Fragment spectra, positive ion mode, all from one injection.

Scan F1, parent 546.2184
strong (>30%): 145.086 [C7H13O3+] 195.065 [C10H11O4+] 212.092 [C10H14NO4+]
medium (5-30%): 127.075 [C7H11O2+] 137.059 [C8H9O2+] 149.059 [C9H9O2+] 153.054 [C8H9O3+] 166.086 [C9H12NO2+] 302.103
weak (<5%): 109.028 [C6H5O2+] 127.038 131.070 [C6H11O3+] 190.086 [C11H12NO2+] 236.092
Annotation: Ion C24H36NO13+, likely [M+H]+ of C24H35NO13; structure open. It comes off at 8.1 min.

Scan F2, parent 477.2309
strong (>30%): 477.230 [precursor]
medium (5-30%): 169.049 [C8H9O4+] 331.172 [C14H28NaO7+ loss of C6H10O4]
weak (<5%): 85.028 [C4H5O2+] 106.978 261.075 [C14H13O5+] 295.134 332.941 348.107 349.108 459.220
Annotation: Ion C20H38NaO11+, likely [M+Na]+ of C20H38O11; structure open. Class: Fatty Acyls. This scan alone may not settle the call. It comes off at 8.1 min.
Candidates for C20H38O11 [M+Na]+, with the chance of each: CC(C)C(CCOC1OC(COC2OC(C)C(O)C(O)C2O)C(O)C(O)C1O)C(C)O: 0.08; CCC(CCOC1OC(COC2OC(C)C(O)C(O)C2O)C(O)C(O)C1O)C(C)(C)O (in silico): 0.03; other: 0.89

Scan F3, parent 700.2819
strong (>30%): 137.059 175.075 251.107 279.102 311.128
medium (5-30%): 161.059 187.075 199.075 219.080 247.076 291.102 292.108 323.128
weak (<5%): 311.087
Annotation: Composition C32H46NO16+; not identified further. It comes off at 8.2 min.

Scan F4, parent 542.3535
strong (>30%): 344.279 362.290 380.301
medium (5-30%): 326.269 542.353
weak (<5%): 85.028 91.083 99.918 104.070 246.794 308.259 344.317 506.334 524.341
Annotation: Composition C25H52NO11+; not identified further. It comes off at 8.2 min.

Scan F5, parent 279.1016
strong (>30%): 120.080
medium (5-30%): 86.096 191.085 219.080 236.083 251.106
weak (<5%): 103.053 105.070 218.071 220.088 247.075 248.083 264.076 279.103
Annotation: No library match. Formula: undetermined. Mass differences fit CO to 251.106, C2H4O2 to 219.080. Small ions: 120.080 C8H10N+, 86.096 C5H12N+. It comes off at 8.2 min.

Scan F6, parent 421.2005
strong (>30%): 85.028 [C4H5O2+] 176.074 [C7H14NO2S+] 199.096 [C10H15O4+]
medium (5-30%): 97.064 [C6H9O+] 115.075 [C6H11O2+] 130.049 [C5H8NO3+] 130.086 [C6H12NO2+] 144.102 [C7H14NO2+] 159.047 [C7H11O2S+] 218.084 [C9H16NO3S+] 274.111 292.158 303.091 421.202 [precursor]
Annotation: Ion C18H33N2O7S+, likely [M+H]+ of C18H32N2O7S; structure open. Class: Carboxylic acids and derivatives. It comes off at 8.2 min.
Candidates for C18H32N2O7S [M+H]+, with the chance of each: CCCC(CC(=O)OC(CC(=O)[O-])C[N+](C)(C)C)SCC(NC(C)=O)C(=O)O (in silico): 0.18; other: 0.82

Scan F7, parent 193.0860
strong (>30%): 135.044 [C8H7O2+ loss of C3H6O]
medium (5-30%): 91.649 107.049 [C7H7O+ loss of C4H6O2] 129.364 148.513 148.524 154.151 173.509
Annotation: Ion C11H13O3+, likely [M+H]+ of C11H12O3; structure open. It comes off at 8.2 min.
Candidates for C11H12O3 [M+H]+, with the chance of each: Piperonyl acetone, CC(=O)CCc1ccc2c(c1)OCO2: 0.33; Helional, CC(C=O)Cc1ccc2c(c1)OCO2: 0.05; other: 0.62

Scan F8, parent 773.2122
strong (>30%): 287.055 [C15H11O6+] 449.107 [C21H21O11+]
medium (5-30%): 98.053 329.064 [C17H13O7+]
weak (<5%): 233.202 396.817 403.181
Annotation: [M+H]+ of C33H40O21; probably Kaempferol 3-sophoroside-7-glucoside, O=c1c(OC2OC(CO)C(O)C(O)C2OC2OC(CO)C(O)C(O)C2O)c(-c2ccc(O)cc2)oc2cc(OC3OC(CO)C(O)C(O)C3O)cc(O)c12 or a near isomer. Class: Flavonoids. It comes off at 8.3 min.

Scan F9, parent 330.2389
strong (>30%): 171.149 [C9H19N2O+ loss of C7H13NO3]
medium (5-30%): 86.096 [C5H12N+] 132.102 231.170 [C11H23N2O3+ loss of C5H9NO] 315.085
Annotation: [M+H]+ of C16H31N3O4; a weak lead is Val-Val-Ile, CCC(C)C(NC(=O)C(NC(=O)C(N)C(C)C)C(C)C)C(=O)O or something close to it. It comes off at 8.3 min.
Candidates for C16H31N3O4 [M+H]+, with the chance of each: Val-Val-Ile, CCC(C)C(NC(=O)C(NC(=O)C(N)C(C)C)C(C)C)C(=O)O: 0.38; CCC(NC(=O)C(N)C(C)CC)C(=O)NC(C(=O)O)C(C)CC (in silico): 0.03; other: 0.59

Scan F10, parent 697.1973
strong (>30%): 121.028 [C7H5O2+]
medium (5-30%): 287.054 [C15H11O6+] 287.091 [C16H15O5+] 449.108
weak (<5%): 85.028 167.071 181.199 269.082 359.121 464.440 640.002
Annotation: Ion formula probably C31H37O18+. It comes off at 8.3 min.

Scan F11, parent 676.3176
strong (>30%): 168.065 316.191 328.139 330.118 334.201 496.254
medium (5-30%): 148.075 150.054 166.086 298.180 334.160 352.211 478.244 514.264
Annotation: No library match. Formula: undetermined. Mass differences fit C12H20O10 to 352.211. Small ions: 168.065 C8H10NO3+, 166.086 C9H12NO2+, 148.075 C9H10NO+. It comes off at 8.3 min.

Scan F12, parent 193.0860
strong (>30%): 135.044 [C8H7O2+ loss of C3H6O]
medium (5-30%): 102.766 107.049 [C7H7O+ loss of C4H6O2] 111.907 145.558 148.516 173.511
Annotation: Ion C11H13O3+, likely [M+H]+ of C11H12O3; structure open. It comes off at 8.3 min.
Candidates for C11H12O3 [M+H]+, with the chance of each: Piperonyl acetone, CC(=O)CCc1ccc2c(c1)OCO2: 0.33; Helional, CC(C=O)Cc1ccc2c(c1)OCO2: 0.07; other: 0.60

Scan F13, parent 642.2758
strong (>30%): 149.059 [C9H9O2+] 177.054 [C10H9O3+] 181.086 [C10H13O3+] 209.081 [C11H13O4+]
medium (5-30%): 93.033 [C6H5O+] 121.064 [C8H9O+] 125.059 [C7H9O2+] 153.091 [C9H13O2+] 224.113 [C8H18NO6+]
weak (<5%): 106.041 151.075 188.091 191.070 206.102
Annotation: Ion C30H44NO14+, likely [M+NH4]+ of C30H40O14; structure open. It comes off at 8.3 min.

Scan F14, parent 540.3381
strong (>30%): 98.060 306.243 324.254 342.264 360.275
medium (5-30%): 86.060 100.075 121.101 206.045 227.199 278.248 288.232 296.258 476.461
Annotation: Ion formula probably C25H50NO11+. It comes off at 8.4 min.

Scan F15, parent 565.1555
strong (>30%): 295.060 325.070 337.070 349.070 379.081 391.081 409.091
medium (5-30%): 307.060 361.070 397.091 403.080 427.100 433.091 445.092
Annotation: Composition C26H29O14+; not identified further. It comes off at 8.4 min.

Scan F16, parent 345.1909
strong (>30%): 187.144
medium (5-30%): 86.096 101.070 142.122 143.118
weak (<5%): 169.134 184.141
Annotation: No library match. Formula: undetermined. Small ions: 143.118 C7H15N2O+, 142.122 C8H16NO+, 101.070 C4H9N2O+, 86.096 C5H12N+. It comes off at 8.4 min.

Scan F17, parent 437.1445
strong (>30%): 139.039 [C7H7O3+] 149.059 [C9H9O2+]
medium (5-30%): 85.028 [C4H5O2+] 163.039 [C9H7O3+] 205.050 [C11H9O4+] 247.060 [C13H11O5+ loss of C8H14O5] 265.069 [C13H13O6+ loss of C8H12O4]
weak (<5%): 127.039 151.039 181.050 [C9H9O4+] 217.049 229.050 269.082 281.082
Annotation: [M+H]+ of C21H24O10; a weak lead is OCC1OC(Oc2cc(O)c3c(c2)OC(c2ccc(O)cc2)C(O)C3)C(O)C(O)C1O or something close to it. Class: Flavonoids. It comes off at 8.4 min.

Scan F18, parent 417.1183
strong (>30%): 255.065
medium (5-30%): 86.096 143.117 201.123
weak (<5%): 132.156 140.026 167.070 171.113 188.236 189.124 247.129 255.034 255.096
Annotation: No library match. Formula: undetermined. Mass differences fit C6H10O5 to 255.065. Small ions: 143.117 C7H15N2O+, 86.096 C5H12N+. It comes off at 8.5 min.

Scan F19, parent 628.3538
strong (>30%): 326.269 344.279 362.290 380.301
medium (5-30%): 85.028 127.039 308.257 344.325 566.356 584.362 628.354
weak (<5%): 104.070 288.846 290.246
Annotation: Ion formula probably C28H54NO14+. It comes off at 8.5 min.

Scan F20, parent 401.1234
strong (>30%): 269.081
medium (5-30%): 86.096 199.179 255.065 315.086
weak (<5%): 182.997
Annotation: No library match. Formula: undetermined. Mass differences fit C5H8O4 to 269.081. Small ions: 86.096 C5H12N+. It comes off at 8.5 min.

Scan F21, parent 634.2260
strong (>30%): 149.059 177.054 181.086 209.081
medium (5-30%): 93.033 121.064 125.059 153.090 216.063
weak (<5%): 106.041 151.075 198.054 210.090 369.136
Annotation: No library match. Formula candidates: C32H37NNaO11+, score 0.26. Small ions: 125.059 C7H9O2+, 121.064 C8H9O+, 93.033 C6H5O+. It comes off at 8.5 min.

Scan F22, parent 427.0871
strong (>30%): 179.034 [C9H7O4+]
weak (<5%): 93.085 138.061 339.936
Annotation: Ion formula probably C18H19O12+. It comes off at 8.5 min.
Candidates for C18H18O12 [M+H]+, with the chance of each: O=C(O)CC(=O)OCC1OC(Oc2cc3ccc(=O)oc3cc2O)C(O)C(O)C1O: 0.23; other: 0.77

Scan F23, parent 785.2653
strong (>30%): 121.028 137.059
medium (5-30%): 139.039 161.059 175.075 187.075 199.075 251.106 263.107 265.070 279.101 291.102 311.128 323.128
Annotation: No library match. Formula: undetermined. Small ions: 139.039 C7H7O3+, 137.059 C8H9O2+. It comes off at 8.6 min.

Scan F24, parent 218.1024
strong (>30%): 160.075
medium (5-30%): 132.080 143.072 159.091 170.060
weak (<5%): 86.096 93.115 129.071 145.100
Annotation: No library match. Formula: undetermined. It comes off at 8.6 min.

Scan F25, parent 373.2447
strong (>30%): 86.096 [C5H12N+] 196.144 [C10H18N3O+ loss of C7H15NO4] 197.128 [C10H17N2O2+ loss of C7H16N2O3]
medium (5-30%): 83.060 [C4H7N2+] 84.044 [C4H6NO+] 101.070 [C4H9N2O+] 129.065 [C5H9N2O2+] 132.101 [C6H14NO2+] 141.065 [C6H9N2O2+] 152.107 [C9H14NO+] 169.133 [C9H17N2O+] 201.055 [C12H9O3+ loss of C5H24N4O2] 214.155 [C10H20N3O2+ loss of C7H13NO3] 224.139 [C11H18N3O2+ loss of C6H15NO3]
Annotation: [M+H]+ of C17H32N4O5; a weak lead is Gln-Leu-Ile, CCC(C)C(NC(=O)C(CC(C)C)NC(=O)C(N)CCC(N)=O)C(=O)O or something close to it. Class: Carboxylic acids and derivatives. It comes off at 8.6 min.
Candidates for C17H32N4O5 [M+H]+, with the chance of each: Gln-Ile-Leu, CCC(C)C(NC(=O)C(N)CCC(N)=O)C(=O)NC(CC(C)C)C(=O)O: 0.13; Gln-Leu-Leu, CC(C)CC(NC(=O)C(CC(C)C)NC(=O)C(N)CCC(N)=O)C(=O)O: 0.12; Gln-Leu-Ile, CCC(C)C(NC(=O)C(CC(C)C)NC(=O)C(N)CCC(N)=O)C(=O)O: 0.08; Gln-Ile-Ile, CCC(C)C(NC(=O)C(NC(=O)C(N)CCC(N)=O)C(C)CC)C(=O)O: 0.06; other: 0.61

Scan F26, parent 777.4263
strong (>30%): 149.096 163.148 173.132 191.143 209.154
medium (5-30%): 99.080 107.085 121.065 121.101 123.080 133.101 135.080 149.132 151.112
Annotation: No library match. Formula: undetermined. Small ions: 149.132 C11H17+, 135.080 C9H11O+, 133.101 C10H13+, 123.080 C8H11O+, 121.101 C9H13+, 121.065 C8H9O+, 107.085 C8H11+, 99.080 C6H11O+. It comes off at 8.6 min.

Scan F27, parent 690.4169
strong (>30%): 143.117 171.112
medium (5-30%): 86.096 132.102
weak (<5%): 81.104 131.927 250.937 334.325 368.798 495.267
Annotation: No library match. Formula: undetermined. Small ions: 171.112 C8H15N2O2+, 143.117 C7H15N2O+, 132.102 C6H14NO2+, 86.096 C5H12N+. It comes off at 8.6 min.

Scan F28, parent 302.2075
strong (>30%): 86.096 [C5H12N+] 143.117 [C7H15N2O+ loss of C7H13NO3]
medium (5-30%): 142.022
weak (<5%): 181.235 241.017
Annotation: Ion C14H28N3O4+, likely [M+H]+ of C14H27N3O4; structure open. It comes off at 8.6 min.
Candidates for C14H27N3O4 [M+H]+, with the chance of each: Gly-Ile-Ile, CCC(C)C(NC(=O)C(NC(=O)CN)C(C)CC)C(=O)O: 0.30; CC(C)CC(N)C(=O)NCC(=O)NC(CC(C)C)C(=O)O: 0.10; Gly-Ile-Leu, CCC(C)C(NC(=O)CN)C(=O)NC(CC(C)C)C(=O)O: 0.09; Gly-Leu-Ile, CCC(C)C(NC(=O)C(CC(C)C)NC(=O)CN)C(=O)O: 0.07; Ile-Gly-Ile, CCC(C)C(N)C(=O)NCC(=O)NC(C(=O)O)C(C)CC: 0.04; other: 0.40

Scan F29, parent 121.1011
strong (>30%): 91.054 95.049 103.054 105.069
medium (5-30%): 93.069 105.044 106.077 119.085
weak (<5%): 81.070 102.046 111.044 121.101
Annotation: Composition C9H13+; not identified further. Much of the strong signal is not assigned to this ion. It comes off at 8.6 min.

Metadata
Sample origin: Sorghum bicolor
Mass spectrometer: Orbitrap Fusion
This injection: strain: accession PI56; method: HSS T3 reversed-phase LC, positive ESI, Orbitrap Fusion; material: root
Project: Sorghum Root Metabolomics
Accession: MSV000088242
